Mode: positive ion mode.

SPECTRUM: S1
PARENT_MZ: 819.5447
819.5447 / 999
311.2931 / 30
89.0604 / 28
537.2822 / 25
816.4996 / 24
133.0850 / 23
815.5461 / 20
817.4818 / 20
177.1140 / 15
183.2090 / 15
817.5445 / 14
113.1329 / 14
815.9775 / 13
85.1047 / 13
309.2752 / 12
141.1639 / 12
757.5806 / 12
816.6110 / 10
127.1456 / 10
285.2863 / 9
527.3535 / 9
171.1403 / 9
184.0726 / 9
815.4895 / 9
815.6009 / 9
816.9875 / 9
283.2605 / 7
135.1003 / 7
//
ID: Small ions: 141.1639 C10H21+, 113.1329 C8H17+, 89.0604 C4H9O2+. Possible markers: 89.0604 (polyethylene glycol unit). Elutes at 430 s.

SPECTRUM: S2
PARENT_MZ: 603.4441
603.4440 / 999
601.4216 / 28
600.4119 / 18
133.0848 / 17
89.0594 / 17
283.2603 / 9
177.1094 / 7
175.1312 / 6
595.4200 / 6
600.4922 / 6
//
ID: Ion formula probably C31H64NaO9+. Another ion of the same compound would help confirm this. Elutes at 431 s.

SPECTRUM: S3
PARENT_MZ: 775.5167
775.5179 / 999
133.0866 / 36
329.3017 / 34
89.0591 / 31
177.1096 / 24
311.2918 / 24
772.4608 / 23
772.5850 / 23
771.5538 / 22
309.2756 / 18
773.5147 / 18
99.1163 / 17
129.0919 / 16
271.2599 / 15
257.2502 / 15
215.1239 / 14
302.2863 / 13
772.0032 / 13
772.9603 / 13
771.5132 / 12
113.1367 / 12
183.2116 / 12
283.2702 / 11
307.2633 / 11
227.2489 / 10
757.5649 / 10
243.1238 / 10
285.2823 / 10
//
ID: Small ions: 133.0866 C6H13O3+, 129.0919 C7H13O2+, 99.1163 C7H15+, 89.0591 C4H9O2+. Possible markers: 133.0866 (polyethylene glycol unit), 89.0591 (polyethylene glycol unit). Elutes at 431 s.

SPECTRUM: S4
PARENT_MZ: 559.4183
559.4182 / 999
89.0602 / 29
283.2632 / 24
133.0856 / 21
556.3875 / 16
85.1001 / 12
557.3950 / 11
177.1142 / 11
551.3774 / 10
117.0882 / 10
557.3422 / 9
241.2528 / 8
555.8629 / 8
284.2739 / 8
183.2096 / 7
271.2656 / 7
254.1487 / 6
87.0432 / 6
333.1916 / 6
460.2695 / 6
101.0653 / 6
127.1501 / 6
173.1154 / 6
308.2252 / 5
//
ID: Ion formula probably C29H60NaO8+. This scan alone may not settle the call. Elutes at 433 s.

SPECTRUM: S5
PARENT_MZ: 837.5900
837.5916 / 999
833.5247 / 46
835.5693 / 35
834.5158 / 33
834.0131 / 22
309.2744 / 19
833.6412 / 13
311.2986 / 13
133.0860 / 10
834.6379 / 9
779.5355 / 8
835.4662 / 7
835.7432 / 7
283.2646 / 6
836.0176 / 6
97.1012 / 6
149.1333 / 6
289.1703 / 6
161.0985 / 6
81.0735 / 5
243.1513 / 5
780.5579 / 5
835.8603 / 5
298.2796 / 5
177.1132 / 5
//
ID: Small ions: 149.1333 C11H17+, 133.0860 C6H13O3+, 97.1012 C7H13+. Possible markers: 133.0860 (polyethylene glycol unit). Elutes at 433 s.

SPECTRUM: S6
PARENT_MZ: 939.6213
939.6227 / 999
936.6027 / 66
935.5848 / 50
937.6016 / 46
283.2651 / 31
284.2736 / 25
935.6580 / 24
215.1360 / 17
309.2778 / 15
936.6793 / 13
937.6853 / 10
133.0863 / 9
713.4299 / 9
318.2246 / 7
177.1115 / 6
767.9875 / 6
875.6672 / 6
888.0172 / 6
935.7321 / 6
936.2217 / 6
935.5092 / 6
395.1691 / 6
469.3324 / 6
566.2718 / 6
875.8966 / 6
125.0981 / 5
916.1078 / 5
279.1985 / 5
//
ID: Ion formula probably C46H92NaO17+. This scan alone may not settle the call. Elutes at 434 s.

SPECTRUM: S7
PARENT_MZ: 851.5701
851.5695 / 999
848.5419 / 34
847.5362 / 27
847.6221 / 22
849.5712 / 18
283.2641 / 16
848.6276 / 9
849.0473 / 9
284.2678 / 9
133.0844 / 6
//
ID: Ion formula probably C42H84NaO15+. Another ion of the same compound would help confirm this. Elutes at 435 s.

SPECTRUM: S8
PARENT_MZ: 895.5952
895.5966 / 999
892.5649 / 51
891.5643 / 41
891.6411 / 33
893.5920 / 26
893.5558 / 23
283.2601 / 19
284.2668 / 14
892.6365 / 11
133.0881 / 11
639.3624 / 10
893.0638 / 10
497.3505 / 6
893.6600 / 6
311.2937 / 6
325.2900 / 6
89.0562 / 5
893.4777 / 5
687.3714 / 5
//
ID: Ion formula probably C44H88NaO16+. Another ion of the same compound would help confirm this. Elutes at 435 s.

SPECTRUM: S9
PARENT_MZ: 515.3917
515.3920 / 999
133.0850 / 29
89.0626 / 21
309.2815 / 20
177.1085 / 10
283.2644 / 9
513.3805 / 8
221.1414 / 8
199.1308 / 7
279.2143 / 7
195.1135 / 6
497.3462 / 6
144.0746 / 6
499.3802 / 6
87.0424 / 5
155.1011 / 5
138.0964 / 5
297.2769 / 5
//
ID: Ion formula probably C27H56NaO7+. This scan alone may not settle the call. Elutes at 436 s.

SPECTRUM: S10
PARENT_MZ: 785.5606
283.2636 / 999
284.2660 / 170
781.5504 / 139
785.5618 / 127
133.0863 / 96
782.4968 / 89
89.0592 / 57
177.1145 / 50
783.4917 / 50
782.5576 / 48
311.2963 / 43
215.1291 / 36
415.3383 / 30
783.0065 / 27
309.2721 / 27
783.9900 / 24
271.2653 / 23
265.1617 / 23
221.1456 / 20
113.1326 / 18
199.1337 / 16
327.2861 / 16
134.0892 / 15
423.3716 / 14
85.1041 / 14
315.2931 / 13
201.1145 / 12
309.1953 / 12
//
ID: Tentatively CCCCCCCCCCCCCCCC(=O)OCCOCCOCCOCCOCCOCCOCCOCCOCCOCCOCCOCCO or a related isomer (C40H80O14, [M+H]+). Elutes at 436 s.
Candidates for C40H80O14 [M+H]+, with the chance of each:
- CCCCCCCCCCCCCCCC(=O)OCCOCCOCCOCCOCCOCCOCCOCCOCCOCCOCCOCCO: 0.65
- not listed: 0.35
Annotated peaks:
- 89.0592 C4H9O2+
- 133.0863 C6H13O3+
- 283.2636 C18H35O2+
- 311.2963 C20H39O2+
- 785.5618 C40H81O14+ (precursor)

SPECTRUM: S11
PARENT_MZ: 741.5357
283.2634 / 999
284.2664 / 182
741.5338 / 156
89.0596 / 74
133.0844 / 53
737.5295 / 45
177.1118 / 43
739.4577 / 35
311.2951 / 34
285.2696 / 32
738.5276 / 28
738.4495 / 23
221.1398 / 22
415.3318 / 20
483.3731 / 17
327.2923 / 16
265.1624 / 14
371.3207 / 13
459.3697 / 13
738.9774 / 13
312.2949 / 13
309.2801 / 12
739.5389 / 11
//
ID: Tentatively CCCCCCCCCCCCCCCC(=O)OCCOCCOCCOCCOCCOCCOCCOCCOCCOCCOCCO or a related isomer (C38H76O13, [M+H]+). Elutes at 437 s.
Candidates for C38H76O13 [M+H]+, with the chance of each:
- CCCCCCCCCCCCCCCC(=O)OCCOCCOCCOCCOCCOCCOCCOCCOCCOCCOCCO: 0.66
- not listed: 0.34
Annotated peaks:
- 89.0596 C4H9O2+
- 177.1118 C8H17O4+
- 283.2634 C18H35O2+
- 741.5338 C38H77O13+ (precursor)

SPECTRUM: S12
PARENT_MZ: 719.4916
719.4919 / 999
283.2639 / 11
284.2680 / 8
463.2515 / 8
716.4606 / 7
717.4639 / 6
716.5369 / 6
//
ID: Ion formula probably C36H72NaO12+. This scan alone may not settle the call. Elutes at 439 s.

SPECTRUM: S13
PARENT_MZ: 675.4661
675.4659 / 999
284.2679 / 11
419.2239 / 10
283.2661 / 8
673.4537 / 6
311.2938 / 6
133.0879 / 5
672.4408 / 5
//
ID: Ion formula probably C34H68NaO11+. Elutes at 439 s.

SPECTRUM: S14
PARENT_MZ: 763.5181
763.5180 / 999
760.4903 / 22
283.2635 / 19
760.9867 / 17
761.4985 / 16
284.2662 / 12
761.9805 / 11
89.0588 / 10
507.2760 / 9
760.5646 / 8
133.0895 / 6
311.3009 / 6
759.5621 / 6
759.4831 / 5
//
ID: Ion formula probably C38H76NaO13+. Elutes at 439 s.

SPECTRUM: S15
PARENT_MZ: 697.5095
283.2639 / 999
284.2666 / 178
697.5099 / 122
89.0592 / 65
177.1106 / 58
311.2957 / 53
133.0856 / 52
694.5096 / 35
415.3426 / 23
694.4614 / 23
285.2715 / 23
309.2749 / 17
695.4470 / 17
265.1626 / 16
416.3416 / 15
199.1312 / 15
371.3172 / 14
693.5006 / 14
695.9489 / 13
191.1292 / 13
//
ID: Ion formula probably C36H73O12+. Another ion of the same compound would help confirm this. Elutes at 439 s.
Annotated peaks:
- 89.0592 C4H9O2+
- 133.0856 C6H13O3+
- 283.2639 C18H35O2+
- 311.2957 C20H39O2+
- 697.5099 C36H73O12+ (precursor)
